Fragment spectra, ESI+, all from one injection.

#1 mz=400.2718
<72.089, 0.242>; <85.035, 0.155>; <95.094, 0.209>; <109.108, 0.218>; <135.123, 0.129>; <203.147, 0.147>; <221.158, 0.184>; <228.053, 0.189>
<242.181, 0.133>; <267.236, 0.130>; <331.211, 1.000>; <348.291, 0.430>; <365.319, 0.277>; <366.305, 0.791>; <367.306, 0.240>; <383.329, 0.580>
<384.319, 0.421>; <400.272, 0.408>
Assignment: Best ion formula, uncertain: C21H38NO6+. Much of the strong signal is not assigned to this ion. Observed at 283 s.

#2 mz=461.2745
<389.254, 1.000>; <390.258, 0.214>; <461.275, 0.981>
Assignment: Likely formula C21H42O9 ([M+Na]+, ion C21H42NaO9+). Observed at 286 s.
Possible structures for C21H42O9 [M+Na]+ (probability): CC(O)COC(C)COC(C)COC(C)COC(C)COC(C)COCCC(=O)O 0.24 | CC(O)COC(C)COC(C)COC(C)COC(C)COC(C)COC(C)C(=O)O (in silico) 0.11 | none of these 0.65

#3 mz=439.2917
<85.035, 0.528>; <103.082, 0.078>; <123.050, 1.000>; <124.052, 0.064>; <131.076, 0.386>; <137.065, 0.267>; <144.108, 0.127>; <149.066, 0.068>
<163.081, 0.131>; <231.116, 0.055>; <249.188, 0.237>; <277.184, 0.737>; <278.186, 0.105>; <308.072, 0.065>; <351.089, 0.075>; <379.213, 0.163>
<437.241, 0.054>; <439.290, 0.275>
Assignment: Best ion formula, uncertain: C21H43O9+. Another ion of the same compound would help confirm this. Much of the strong signal is not assigned to this ion. Observed at 289 s.

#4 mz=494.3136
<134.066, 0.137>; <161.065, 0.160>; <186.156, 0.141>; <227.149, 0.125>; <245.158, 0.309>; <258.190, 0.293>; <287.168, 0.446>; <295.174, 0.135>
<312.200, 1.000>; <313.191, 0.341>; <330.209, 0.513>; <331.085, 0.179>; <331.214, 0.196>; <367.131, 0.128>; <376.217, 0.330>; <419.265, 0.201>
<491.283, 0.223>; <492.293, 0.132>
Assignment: Best ion formula, uncertain: C27H44NO7+. The call may need more than this one scan. Observed at 284 s.

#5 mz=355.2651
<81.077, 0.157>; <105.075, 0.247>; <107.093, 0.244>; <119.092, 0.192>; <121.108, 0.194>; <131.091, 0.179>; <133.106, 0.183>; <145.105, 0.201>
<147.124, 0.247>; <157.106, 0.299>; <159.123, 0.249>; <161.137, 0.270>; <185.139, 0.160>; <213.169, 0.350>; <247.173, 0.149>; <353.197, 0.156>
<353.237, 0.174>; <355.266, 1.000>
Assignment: The ion is C24H35O2+. A better scan would help confirm this. Much of the strong signal is not assigned to this ion. Observed at 288 s.

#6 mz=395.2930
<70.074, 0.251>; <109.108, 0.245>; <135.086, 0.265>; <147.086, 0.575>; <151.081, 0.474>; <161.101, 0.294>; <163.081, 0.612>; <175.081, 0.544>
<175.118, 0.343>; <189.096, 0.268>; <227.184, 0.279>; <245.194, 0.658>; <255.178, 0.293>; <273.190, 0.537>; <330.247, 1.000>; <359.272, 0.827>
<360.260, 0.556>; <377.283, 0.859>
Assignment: The ion is C22H39N2O4+. A better scan would help confirm this. Much of the strong signal is not assigned to this ion. Observed at 297 s.

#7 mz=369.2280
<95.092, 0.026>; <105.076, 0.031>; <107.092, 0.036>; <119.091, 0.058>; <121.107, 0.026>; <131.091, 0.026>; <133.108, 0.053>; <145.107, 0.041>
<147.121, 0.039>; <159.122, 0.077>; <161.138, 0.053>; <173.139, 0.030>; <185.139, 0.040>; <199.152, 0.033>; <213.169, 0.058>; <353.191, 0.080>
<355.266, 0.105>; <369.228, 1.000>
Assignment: Best ion formula, uncertain: C18H34NaO6+. Another ion of the same compound would help confirm this. Observed at 285 s.

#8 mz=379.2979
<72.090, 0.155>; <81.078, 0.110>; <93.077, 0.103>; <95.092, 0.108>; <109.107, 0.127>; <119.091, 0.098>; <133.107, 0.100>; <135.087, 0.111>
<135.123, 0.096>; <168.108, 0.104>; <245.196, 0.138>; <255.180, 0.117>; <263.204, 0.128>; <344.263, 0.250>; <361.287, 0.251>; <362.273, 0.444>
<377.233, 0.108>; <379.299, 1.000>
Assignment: Best ion formula, uncertain: C22H39N2O3+. Observed at 297 s.

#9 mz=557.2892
<126.028, 0.059>; <144.107, 0.086>; <148.010, 0.949>; <192.107, 0.149> (C8H18NO2S+); <288.196, 0.172>; <305.189, 0.069>; <372.219, 0.069>; <373.202, 0.247>
<374.206, 0.080>; <396.183, 0.158> (C18H31NNaO5S+ loss of C7H15NO3); <428.210, 0.147>; <432.277, 0.122>; <498.216, 0.305> (C22H37NNaO8S+ loss of C3H9N); <499.217, 0.089>; <536.239, 0.060>; <554.249, 0.285>
<555.252, 0.158>; <557.289, 1.000> (C25H46N2NaO8S+ precursor)
Assignment: Best ion formula, uncertain: C25H46N2NaO8S+. Another ion of the same compound would help confirm this. Observed at 278 s.

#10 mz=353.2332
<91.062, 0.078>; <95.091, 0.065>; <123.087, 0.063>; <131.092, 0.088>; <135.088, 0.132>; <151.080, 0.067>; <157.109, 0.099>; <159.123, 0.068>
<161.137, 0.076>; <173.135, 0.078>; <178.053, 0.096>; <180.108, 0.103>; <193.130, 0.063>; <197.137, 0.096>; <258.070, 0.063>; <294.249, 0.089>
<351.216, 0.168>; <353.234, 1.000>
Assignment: The ion is C20H33O5+. A better scan would help confirm this. Observed at 281 s.

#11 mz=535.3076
<85.035, 0.059>; <121.107, 0.037>; <126.028, 0.175>; <133.108, 0.035>; <135.122, 0.034>; <137.102, 0.036>; <144.107, 0.065>; <147.122, 0.043> (C8H19S+)
<213.169, 0.035> (C13H25S+); <249.189, 0.172> (C13H29O2S+); <250.194, 0.035>; <409.309, 0.076>; <410.294, 0.353>; <411.298, 0.123>; <463.290, 0.245> (C22H43N2O6S+ loss of C3H4O2); <464.294, 0.071>
<533.346, 0.088>; <535.309, 1.000> (C25H47N2O8S+ precursor)
Assignment: Best ion formula, uncertain: C25H47N2O8S+. Observed at 279 s.
Possible structures for C25H46N2O8S [M+H]+ (probability): C[N+](C)(C)CC(CC(=O)[O-])OC(=O)CCCCCCCC=CCCCCCC(=O)NCCS(=O)(=O)O (in silico) 0.22 | none of these 0.78

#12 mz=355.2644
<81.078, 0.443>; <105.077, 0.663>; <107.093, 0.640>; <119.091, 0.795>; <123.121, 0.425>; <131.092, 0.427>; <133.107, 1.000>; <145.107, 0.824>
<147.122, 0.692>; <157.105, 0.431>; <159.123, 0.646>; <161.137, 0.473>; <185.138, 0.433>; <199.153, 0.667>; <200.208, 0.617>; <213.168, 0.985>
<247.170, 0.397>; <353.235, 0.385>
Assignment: Best ion formula, uncertain: C24H35O2+. Observed at 290 s.

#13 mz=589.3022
<299.142, 0.112>; <333.186, 0.044>; <343.167, 0.048> (C19H23N2O4+); <346.194, 0.092> (C22H24N3O+); <348.209, 0.184> (C22H26N3O+); <349.213, 0.049>; <392.199, 0.112> (C23H26N3O3+ loss of C10H15NO3); <405.207, 0.060>
<406.214, 0.163> (C24H28N3O3+ loss of C9H13NO3); <407.218, 0.047>; <421.238, 0.202>; <422.241, 0.064>; <447.217, 0.073> (C28H31O5+ loss of C5H10N4O); <464.219, 1.000> (C26H30N3O5+ loss of C7H11NO); <465.226, 0.919> (C28H33O6+ loss of C5H8N4); <466.233, 0.590> (C26H32N3O5+ loss of C7H9NO)
<467.237, 0.132>; <589.303, 0.337> (C33H41N4O6+ precursor)
Assignment: Likely formula C33H40N4O6 ([M+H]+, ion C33H41N4O6+). Class: Tetrapyrroles and derivatives. Observed at 291 s.
Possible structures for C33H40N4O6 [M+H]+ (probability): CC=C1C(=CC2=NC(=Cc3[nH]c(CC4NC(=O)C(CC)=C4C)c(C)c3CCC(=O)O)C(CCC(=O)O)=C2C)NC(=O)C1C (in silico) 0.13 | none of these 0.87

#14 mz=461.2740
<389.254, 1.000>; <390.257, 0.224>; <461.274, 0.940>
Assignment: Likely formula C21H42O9 ([M+Na]+, ion C21H42NaO9+). Observed at 287 s.
Possible structures for C21H42O9 [M+Na]+ (probability): CC(O)COC(C)COC(C)COC(C)COC(C)COC(C)COCCC(=O)O 0.24 | CC(O)COC(C)COC(C)COC(C)COC(C)COC(C)COC(C)C(=O)O (in silico) 0.11 | none of these 0.65

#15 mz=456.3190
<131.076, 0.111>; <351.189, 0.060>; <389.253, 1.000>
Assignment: Likely formula C21H42O9 ([M+NH4]+, ion C21H46NO9+). A better scan would help confirm this. Observed at 291 s.

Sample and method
Source: Mus musculus
MS platform: impact
Latitude and longitude as deposited: 32.84 N, 117.26 W
Method: LC-MS C18 positive ESI, maXis Impact
Infection phase: post
Health: Chagas disease (infected)
Extract: 50% methanol
Time: day 7 post-infection
Material: feces
Treatment: Trypanosoma cruzi infection (CL+Luc)
Accession: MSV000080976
